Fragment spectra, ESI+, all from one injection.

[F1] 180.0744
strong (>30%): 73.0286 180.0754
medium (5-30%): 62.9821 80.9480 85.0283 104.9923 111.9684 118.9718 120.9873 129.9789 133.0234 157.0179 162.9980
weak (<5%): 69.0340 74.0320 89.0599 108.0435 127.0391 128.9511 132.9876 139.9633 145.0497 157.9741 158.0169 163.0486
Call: By mass alone: 89.0599 C4H9O2+, 85.0283 C4H5O2+, 73.0286 C3H5O2+, 69.0340 C4H5O+. Formula: undetermined. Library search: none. RT 17 s.

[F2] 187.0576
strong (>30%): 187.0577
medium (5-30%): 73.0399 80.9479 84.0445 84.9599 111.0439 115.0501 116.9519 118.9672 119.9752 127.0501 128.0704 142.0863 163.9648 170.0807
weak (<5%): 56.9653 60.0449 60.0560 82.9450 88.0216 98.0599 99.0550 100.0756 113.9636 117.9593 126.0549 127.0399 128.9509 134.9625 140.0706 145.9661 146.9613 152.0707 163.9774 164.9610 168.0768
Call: Best ion formula, uncertain: C6H12NaO5+. This ion alone may not settle the call. RT 18 s.

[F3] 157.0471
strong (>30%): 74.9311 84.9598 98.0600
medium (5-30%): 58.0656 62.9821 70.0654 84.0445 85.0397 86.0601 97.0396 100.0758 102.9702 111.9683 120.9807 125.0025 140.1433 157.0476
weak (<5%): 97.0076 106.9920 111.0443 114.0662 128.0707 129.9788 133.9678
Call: The ion is C5H10NaO4+. This ion alone may not settle the call. Much of the strong signal is not assigned to this ion. RT 18 s.

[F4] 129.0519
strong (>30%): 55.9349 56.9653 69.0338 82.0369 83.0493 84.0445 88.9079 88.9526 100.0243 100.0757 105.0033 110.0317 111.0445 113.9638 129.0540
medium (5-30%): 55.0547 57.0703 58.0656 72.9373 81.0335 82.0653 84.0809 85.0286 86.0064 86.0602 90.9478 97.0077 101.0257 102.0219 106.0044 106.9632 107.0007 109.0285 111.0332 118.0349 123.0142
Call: By mass alone: 85.0286 C4H5O2+, 84.0445 C4H6NO+, 57.0703 C4H9+. Formula: undetermined. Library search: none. RT 18 s.

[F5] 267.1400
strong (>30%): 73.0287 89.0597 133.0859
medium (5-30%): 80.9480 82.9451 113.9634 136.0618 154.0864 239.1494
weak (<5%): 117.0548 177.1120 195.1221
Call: By mass alone: 89.0597 C4H9O2+, 73.0287 C3H5O2+. Formula: undetermined. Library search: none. RT 19 s.

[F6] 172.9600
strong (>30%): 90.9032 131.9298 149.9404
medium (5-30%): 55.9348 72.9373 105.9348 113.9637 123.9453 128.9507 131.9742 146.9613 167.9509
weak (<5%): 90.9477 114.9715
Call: Likely inorganic or metal-containing ion. (p = 0.80). RT 19 s.

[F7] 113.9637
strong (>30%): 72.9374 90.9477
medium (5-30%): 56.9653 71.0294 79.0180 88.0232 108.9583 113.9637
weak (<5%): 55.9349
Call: Reads as iron adduct ion (FeC2H4NO+). (p = 0.97). RT 19 s.

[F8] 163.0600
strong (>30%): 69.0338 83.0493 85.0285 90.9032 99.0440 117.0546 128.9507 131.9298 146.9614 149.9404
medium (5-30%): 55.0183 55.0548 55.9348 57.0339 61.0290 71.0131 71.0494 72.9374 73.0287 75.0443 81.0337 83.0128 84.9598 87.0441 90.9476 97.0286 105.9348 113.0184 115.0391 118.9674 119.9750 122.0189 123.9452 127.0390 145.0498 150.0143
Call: The ion is C6H11O5+. (p = 1.00). RT 20 s.
Peaks:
m/z 145.0498 C6H9O4+
m/z 127.0390 C6H7O3+
m/z 117.0546 C5H9O3+
m/z 115.0391 C5H7O3+
m/z 99.0440 C5H7O2+
m/z 97.0286 C5H5O2+
m/z 87.0441 C4H7O2+
m/z 85.0285 C4H5O2+
m/z 83.0493 C5H7O+
m/z 83.0128 C4H3O2+
m/z 81.0337 C5H5O+
m/z 75.0443 C3H7O2+
m/z 73.0287 C3H5O2+
m/z 71.0494 C4H7O+
m/z 71.0131 C3H3O2+
m/z 69.0338 C4H5O+
m/z 61.0290 C2H5O2+
m/z 57.0339 C3H5O+
m/z 55.0548 C4H7+
m/z 55.0183 C3H3O+

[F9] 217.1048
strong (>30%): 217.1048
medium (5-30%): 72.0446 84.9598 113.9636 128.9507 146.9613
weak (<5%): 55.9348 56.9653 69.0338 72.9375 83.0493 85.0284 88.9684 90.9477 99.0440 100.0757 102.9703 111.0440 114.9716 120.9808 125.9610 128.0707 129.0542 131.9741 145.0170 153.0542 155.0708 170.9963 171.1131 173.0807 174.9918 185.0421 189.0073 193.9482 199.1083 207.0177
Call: Best ion formula, uncertain: C9H14N4NaO+. A better scan would help confirm this. RT 20 s.

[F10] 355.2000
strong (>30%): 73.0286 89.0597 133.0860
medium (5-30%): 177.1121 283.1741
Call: By mass alone: 89.0597 C4H9O2+, 73.0286 C3H5O2+. Formula: undetermined. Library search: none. RT 20 s.

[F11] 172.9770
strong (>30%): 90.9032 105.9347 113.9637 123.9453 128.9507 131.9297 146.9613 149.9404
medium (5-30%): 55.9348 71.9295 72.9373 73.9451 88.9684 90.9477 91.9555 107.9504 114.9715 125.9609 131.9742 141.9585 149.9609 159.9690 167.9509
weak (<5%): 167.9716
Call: Likely inorganic or metal-containing ion. (p = 0.80). RT 20 s.

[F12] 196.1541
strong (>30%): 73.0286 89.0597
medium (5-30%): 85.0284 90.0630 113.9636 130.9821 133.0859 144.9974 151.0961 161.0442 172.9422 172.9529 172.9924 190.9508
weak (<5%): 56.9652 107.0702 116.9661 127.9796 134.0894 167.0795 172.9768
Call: [M+NH4]+ of C8H18O4; a weak lead is 2-[2-(2-Ethoxyethoxy)ethoxy]ethanol, CCOCCOCCOCCO or something close to it. (p = 0.64). RT 21 s.
Possible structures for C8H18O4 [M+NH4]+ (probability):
2-[2-(2-Ethoxyethoxy)ethoxy]ethanol, CCOCCOCCOCCO, p=0.40
something else, p=0.60
Peaks:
m/z 151.0961 C6H15O4+
m/z 107.0702 C4H11O3+
m/z 89.0597 C4H9O2+
m/z 85.0284 C4H5O2+
m/z 73.0286 C3H5O2+

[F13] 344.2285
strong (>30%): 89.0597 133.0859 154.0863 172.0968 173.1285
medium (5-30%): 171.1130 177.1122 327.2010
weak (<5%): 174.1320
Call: Best ion formula, uncertain: C14H34NO8+. Class: Organooxygen compounds. A better scan would help confirm this. (p = 0.85). RT 21 s.
Peaks:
m/z 327.2010 C14H31O8+
m/z 177.1122 C8H17O4+
m/z 172.0968 C8H14NO3+
m/z 154.0863 C8H12NO2+
m/z 89.0597 C4H9O2+

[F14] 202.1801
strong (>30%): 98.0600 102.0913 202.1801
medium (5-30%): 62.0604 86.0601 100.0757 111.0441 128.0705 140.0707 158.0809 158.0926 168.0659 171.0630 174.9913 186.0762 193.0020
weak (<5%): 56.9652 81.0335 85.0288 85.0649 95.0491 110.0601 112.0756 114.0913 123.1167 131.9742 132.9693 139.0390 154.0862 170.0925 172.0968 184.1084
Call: C11H24NO2+; most likely C11H23NO2 as [M+H]+. No structure assigned. (p = 0.83). RT 22 s.
Possible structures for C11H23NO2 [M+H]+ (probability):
4-Hydroxy-1-(2-hydroxyethyl)-2,2,6,6-tetramethylpiperidine, CC1(C)CC(O)CC(C)(C)N1CCO, p=0.14
something else, p=0.86
Peaks:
m/z 202.1801 precursor
m/z 123.1167 C9H15+
m/z 114.0913 C6H12NO+
m/z 102.0913 C5H12NO+
m/z 100.0757 C5H10NO+
m/z 98.0600 C5H8NO+
m/z 95.0491 C6H7O+
m/z 86.0601 C4H8NO+
m/z 85.0649 C5H9O+
m/z 85.0288 C4H5O2+
m/z 81.0335 C5H5O+
m/z 62.0604 C2H8NO+

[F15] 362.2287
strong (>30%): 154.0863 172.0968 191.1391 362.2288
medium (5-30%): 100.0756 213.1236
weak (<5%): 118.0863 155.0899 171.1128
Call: Formula candidates: C16H32N3O6+ (88% of fragment height). Top candidate: [M+H]+ of C16H31N3O6. If C16H32N3O6+: fragments: 213.1236 C10H17N2O3+, 191.1391 C8H19N2O3+, 172.0968 C8H14NO3+, 171.1128 C8H15N2O2+, 154.0863 C8H12NO2+, 118.0863 C5H12NO2+, 100.0756 C5H10NO+. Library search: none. RT 22 s.

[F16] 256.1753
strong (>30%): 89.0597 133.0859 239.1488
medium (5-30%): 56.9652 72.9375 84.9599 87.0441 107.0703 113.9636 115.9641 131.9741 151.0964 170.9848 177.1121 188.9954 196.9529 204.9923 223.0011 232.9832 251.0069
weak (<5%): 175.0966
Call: [M+NH4]+ of C10H22O6; a weak lead is pentaethylene glycol, OCCOCCOCCOCCOCCO or something close to it. Class: Organooxygen compounds. A better scan would help confirm this. (p = 0.68). RT 22 s.
Possible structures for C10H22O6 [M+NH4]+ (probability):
pentaethylene glycol, OCCOCCOCCOCCOCCO, p=0.34
something else, p=0.66
Peaks:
m/z 239.1488 C10H23O6+
m/z 177.1121 C8H17O4+
m/z 175.0966 C8H15O4+
m/z 151.0964 C6H15O4+
m/z 107.0703 C4H11O3+
m/z 89.0597 C4H9O2+
m/z 87.0441 C4H7O2+

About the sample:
Source given for the study: environmental samples
Mass spectrometer: Q Exactive
Preparation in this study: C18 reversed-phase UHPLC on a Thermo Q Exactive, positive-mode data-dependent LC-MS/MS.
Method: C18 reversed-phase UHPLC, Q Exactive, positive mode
Dataset: EMP 500 Metabolomics
